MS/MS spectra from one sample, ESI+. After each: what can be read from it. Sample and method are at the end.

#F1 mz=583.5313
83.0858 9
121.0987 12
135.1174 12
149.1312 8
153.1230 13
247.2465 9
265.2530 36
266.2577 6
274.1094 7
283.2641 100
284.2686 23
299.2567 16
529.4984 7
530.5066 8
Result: Ion formula C36H71O5+; adduct and structure open. A better scan would help confirm this. Retention time: 9.5 min.

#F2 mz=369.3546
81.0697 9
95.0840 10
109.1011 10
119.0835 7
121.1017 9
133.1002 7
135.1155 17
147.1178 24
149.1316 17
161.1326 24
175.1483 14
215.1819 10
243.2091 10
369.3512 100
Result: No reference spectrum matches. Formula: undetermined. By mass alone: 161.1326 C12H17+, 109.1011 C8H13+, 81.0697 C6H9+. Retention time: 9.6 min.

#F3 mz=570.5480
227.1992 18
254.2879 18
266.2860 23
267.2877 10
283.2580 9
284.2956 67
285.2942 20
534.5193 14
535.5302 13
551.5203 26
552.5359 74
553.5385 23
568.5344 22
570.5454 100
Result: Ion formula C35H72NO4+; adduct and structure open. A better scan would help confirm this. Retention time: 9.5 min.

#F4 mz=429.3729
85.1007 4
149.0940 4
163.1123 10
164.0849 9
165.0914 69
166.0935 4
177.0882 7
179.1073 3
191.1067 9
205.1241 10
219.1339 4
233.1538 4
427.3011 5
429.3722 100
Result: Ion formula C29H49O2+; adduct and structure open. A better scan would help confirm this. Estimated probability 0.98. Retention time: 9.7 min.
Peak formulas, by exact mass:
- m/z 85.1007 C6H13+
- m/z 163.1123 C11H15O+
- m/z 165.0914 C10H13O2+
- m/z 179.1073 C11H15O2+
- m/z 191.1067 C12H15O2+
- m/z 233.1538 C15H21O2+
- m/z 429.3722 C29H49O2+ (precursor)

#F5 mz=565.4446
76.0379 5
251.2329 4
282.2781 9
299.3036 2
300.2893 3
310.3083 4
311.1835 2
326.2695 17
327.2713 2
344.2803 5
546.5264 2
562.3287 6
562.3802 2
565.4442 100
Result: Tentative composition C32H62NaO6+. This ion alone may not settle the call. Retention time: 9.7 min.

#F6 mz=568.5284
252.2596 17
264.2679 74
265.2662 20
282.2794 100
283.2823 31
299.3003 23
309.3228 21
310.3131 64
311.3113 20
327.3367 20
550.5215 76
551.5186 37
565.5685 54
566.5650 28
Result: Tentative composition C35H70NO4+. A better scan would help confirm this. Retention time: 9.5 min.

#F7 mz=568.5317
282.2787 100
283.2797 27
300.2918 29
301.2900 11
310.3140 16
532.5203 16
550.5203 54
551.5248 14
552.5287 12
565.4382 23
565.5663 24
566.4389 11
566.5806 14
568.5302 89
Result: Tentative composition C35H70NO4+. Retention time: 9.8 min.

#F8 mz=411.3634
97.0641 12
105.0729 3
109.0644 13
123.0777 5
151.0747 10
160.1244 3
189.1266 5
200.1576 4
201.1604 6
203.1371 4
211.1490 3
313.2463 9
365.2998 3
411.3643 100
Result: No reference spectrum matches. Formula: undetermined. By mass alone: 109.0644 C7H9O+. Retention time: 9.4 min.

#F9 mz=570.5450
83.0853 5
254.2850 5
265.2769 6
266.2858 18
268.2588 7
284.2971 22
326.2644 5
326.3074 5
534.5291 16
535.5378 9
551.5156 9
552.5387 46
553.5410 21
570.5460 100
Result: Ion formula C35H72NO4+; adduct and structure open. A better scan would help confirm this. Retention time: 9.6 min.

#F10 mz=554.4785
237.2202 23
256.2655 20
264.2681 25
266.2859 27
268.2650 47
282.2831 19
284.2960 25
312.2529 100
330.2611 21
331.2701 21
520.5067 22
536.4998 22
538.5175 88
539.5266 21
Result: Likely formula C33H63NO5 ([M+H]+, ion C33H64NO5+). Retention time: 9.5 min.

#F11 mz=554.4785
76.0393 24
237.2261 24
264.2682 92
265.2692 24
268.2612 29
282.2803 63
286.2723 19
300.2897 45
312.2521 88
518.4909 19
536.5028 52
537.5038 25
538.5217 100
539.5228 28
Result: Likely formula C33H63NO5 ([M+H]+, ion C33H64NO5+). Retention time: 9.5 min.

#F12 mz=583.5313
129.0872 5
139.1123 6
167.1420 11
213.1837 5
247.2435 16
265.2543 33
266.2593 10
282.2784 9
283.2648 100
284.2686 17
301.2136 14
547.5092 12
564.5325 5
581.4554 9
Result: Ion formula C36H71O5+; adduct and structure open. A better scan would help confirm this. Retention time: 9.6 min.

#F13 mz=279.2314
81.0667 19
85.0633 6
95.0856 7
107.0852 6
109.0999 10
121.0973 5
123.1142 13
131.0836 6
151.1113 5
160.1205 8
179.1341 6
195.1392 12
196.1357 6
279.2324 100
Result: Tentative composition C18H31O2+. Retention time: 9.5 min.

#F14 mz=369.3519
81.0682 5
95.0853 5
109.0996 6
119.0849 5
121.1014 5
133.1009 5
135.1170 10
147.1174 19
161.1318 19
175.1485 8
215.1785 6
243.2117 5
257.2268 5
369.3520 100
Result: Tentatively Cholesterol, CC(C)CCCC(C)C1CCC2C3CC=C4CC(O)CCC4(C)C3CCC12C (C27H46O, [M+H-H2O]+). Likely class: Steroids and steroid derivatives. Estimated probability 0.60. Retention time: 9.6 min.
Structure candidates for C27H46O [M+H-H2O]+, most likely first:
- Cholesterol, CC(C)CCCC(C)C1CCC2C3CC=C4CC(O)CCC4(C)C3CCC12C (0.60)
- something else (0.40)
Peak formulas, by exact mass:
- m/z 95.0853 C7H11+
- m/z 119.0849 C9H11+
- m/z 121.1014 C9H13+
- m/z 133.1009 C10H13+
- m/z 135.1170 C10H15+
- m/z 147.1174 C11H15+
- m/z 161.1318 C12H17+
- m/z 175.1485 C13H19+
- m/z 215.1785 C16H23+
- m/z 257.2268 C19H29+
- m/z 369.3520 C27H45+ (precursor)

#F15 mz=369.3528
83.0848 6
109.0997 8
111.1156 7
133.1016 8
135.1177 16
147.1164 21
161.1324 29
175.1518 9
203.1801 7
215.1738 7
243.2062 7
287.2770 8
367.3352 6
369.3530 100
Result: Ion formula C27H45+; adduct and structure open. A better scan would help confirm this. Retention time: 9.6 min.

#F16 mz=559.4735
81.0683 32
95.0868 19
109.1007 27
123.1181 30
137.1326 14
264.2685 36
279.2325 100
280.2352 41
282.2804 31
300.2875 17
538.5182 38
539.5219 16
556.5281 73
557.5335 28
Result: Tentative composition C36H63O4+. A better scan would help confirm this. Much of the strong signal is not assigned to this ion. Retention time: 9.5 min.

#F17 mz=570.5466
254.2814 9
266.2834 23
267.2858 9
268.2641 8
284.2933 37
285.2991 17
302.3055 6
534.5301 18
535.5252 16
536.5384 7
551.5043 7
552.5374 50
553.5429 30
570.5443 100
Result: Ion formula C35H72NO4+; adduct and structure open. A better scan would help confirm this. Retention time: 9.6 min.

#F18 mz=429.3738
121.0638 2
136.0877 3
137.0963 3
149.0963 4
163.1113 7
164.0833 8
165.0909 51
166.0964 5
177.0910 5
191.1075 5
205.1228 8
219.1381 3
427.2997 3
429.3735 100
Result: Likely formula C29H48O2 ([M+H]+, ion C29H49O2+). Estimated probability 0.73. Retention time: 9.7 min.
Structure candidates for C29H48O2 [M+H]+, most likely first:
- C=C(C)CCCC(C)CCCC(C)CCCC1(C)CCc2c(C)c(O)c(C)c(C)c2O1 (0.30)
- C=C(C)C(CCC(C)CCCC(C)C)CCC1(C)CCc2c(C)c(O)c(C)c(C)c2O1 (0.03)
- something else (0.67)
Peak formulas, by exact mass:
- m/z 121.0638 C8H9O+
- m/z 137.0963 C9H13O+
- m/z 149.0963 C10H13O+
- m/z 163.1113 C11H15O+
- m/z 164.0833 C10H12O2+•
- m/z 165.0909 C10H13O2+
- m/z 177.0910 C11H13O2+
- m/z 205.1228 C13H17O2+
- m/z 219.1381 C14H19O2+
- m/z 429.3735 C29H49O2+ (precursor)

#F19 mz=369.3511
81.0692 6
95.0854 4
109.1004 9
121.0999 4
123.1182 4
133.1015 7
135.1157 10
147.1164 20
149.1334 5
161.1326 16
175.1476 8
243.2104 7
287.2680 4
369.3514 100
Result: Tentatively Cholesterol, CC(C)CCCC(C)C1CCC2C3CC=C4CC(O)CCC4(C)C3CCC12C (C27H46O, [M+H-H2O]+). Likely class: Steroids and steroid derivatives. Estimated probability 0.60. Retention time: 9.6 min.
Structure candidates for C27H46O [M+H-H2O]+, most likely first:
- Cholesterol, CC(C)CCCC(C)C1CCC2C3CC=C4CC(O)CCC4(C)C3CCC12C (0.60)
- something else (0.40)
Peak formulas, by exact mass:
- m/z 81.0692 C6H9+
- m/z 95.0854 C7H11+
- m/z 109.1004 C8H13+
- m/z 133.1015 C10H13+
- m/z 135.1157 C10H15+
- m/z 147.1164 C11H15+
- m/z 161.1326 C12H17+
- m/z 175.1476 C13H19+
- m/z 243.2104 C18H27+
- m/z 369.3514 C27H45+ (precursor)

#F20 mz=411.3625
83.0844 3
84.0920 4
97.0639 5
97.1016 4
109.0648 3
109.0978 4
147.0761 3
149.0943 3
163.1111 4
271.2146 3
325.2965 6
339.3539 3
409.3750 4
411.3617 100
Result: Tentative composition C29H47O+. A better scan would help confirm this. Retention time: 9.7 min.

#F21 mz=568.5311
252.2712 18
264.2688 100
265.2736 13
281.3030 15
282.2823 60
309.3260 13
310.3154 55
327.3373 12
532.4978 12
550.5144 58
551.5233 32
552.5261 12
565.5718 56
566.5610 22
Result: Tentative composition C35H70NO4+. A better scan would help confirm this. Much of the strong signal is not assigned to this ion. Retention time: 9.4 min.

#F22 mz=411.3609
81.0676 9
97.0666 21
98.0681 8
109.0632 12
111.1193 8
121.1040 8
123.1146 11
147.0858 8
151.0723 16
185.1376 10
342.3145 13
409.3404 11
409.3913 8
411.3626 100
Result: Tentative composition C29H47O+. A better scan would help confirm this. Retention time: 9.4 min.

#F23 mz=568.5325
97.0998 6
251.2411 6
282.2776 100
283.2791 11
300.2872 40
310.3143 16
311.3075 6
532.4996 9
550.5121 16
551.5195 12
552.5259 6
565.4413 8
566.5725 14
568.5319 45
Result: Tentative composition C35H70NO4+. A better scan would help confirm this. Retention time: 9.8 min.

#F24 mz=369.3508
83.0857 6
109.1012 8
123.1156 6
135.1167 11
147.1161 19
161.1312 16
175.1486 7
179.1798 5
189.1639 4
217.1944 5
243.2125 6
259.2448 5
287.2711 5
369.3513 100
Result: Tentatively Cholesterol, CC(C)CCCC(C)C1CCC2C3CC=C4CC(O)CCC4(C)C3CCC12C (C27H46O, [M+H-H2O]+). Retention time: 9.6 min.

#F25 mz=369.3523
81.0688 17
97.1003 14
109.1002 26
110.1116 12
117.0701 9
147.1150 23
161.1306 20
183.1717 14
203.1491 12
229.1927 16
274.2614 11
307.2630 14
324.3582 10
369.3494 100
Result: Ion formula C27H45+; adduct and structure open. A better scan would help confirm this. Retention time: 9.6 min.

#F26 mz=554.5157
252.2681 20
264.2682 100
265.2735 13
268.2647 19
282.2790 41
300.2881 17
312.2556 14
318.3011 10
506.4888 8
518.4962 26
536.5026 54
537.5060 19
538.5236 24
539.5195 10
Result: Likely the lipid Cer 34:1;O3 (C34H67NO4, [M+H]+). A better scan would help confirm this. Estimated probability 0.70. Retention time: 9.5 min.
Peak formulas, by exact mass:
- m/z 252.2681 C17H34N+
- m/z 264.2682 C18H34N+
- m/z 282.2790 C18H36NO+
- m/z 536.5026 C34H66NO3+

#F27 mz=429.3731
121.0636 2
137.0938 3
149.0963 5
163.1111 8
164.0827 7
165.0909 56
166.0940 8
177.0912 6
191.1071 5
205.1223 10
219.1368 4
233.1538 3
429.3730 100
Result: Likely formula C29H48O2 ([M+H]+, ion C29H49O2+). Estimated probability 0.74. Retention time: 9.7 min.
Structure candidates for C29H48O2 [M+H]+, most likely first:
- C=C(C)CCCC(C)CCCC(C)CCCC1(C)CCc2c(C)c(O)c(C)c(C)c2O1 (0.30)
- C=C(C)C(CCC(C)CCCC(C)C)CCC1(C)CCc2c(C)c(O)c(C)c(C)c2O1 (0.03)
- something else (0.67)
Peak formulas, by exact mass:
- m/z 149.0963 C10H13O+
- m/z 163.1111 C11H15O+
- m/z 164.0827 C10H12O2+•
- m/z 165.0909 C10H13O2+
- m/z 177.0912 C11H13O2+
- m/z 191.1071 C12H15O2+
- m/z 205.1223 C13H17O2+
- m/z 219.1368 C14H19O2+
- m/z 233.1538 C15H21O2+
- m/z 429.3730 C29H49O2+ (precursor)

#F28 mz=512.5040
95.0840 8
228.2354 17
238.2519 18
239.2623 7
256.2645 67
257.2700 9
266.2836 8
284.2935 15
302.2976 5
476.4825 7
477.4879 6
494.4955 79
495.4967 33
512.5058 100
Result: Ion formula C32H66NO3+; adduct and structure open. A better scan would help confirm this. Retention time: 9.5 min.

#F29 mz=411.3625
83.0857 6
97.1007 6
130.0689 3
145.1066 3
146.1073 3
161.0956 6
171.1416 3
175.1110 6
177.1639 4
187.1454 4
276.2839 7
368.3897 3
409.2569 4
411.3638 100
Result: Tentative composition C29H47O+. A better scan would help confirm this. Retention time: 9.7 min.

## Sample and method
Organism: Homo sapiens
MS platform: maXis
Study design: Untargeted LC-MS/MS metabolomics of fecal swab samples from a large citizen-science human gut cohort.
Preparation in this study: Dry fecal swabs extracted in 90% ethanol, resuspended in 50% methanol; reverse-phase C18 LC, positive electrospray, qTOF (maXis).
Sample metadata: extract: 90% ethanol, resuspended in 50% methanol; clinical group: unhealthy (not otherwise specified); material: feces
Study: AmericanGut3K dataset
